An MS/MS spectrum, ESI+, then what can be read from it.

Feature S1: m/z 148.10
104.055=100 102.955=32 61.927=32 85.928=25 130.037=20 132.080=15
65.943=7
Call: Reads as inorganic or metal-containing ion. A better scan would help confirm this. Retention 8.5 min.

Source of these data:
Mass spectrometer: ABI Sciex 5600 TripleTOF
Preparation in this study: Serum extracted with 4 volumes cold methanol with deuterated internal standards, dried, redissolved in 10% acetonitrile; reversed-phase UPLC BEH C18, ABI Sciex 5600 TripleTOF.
Run type: standard
This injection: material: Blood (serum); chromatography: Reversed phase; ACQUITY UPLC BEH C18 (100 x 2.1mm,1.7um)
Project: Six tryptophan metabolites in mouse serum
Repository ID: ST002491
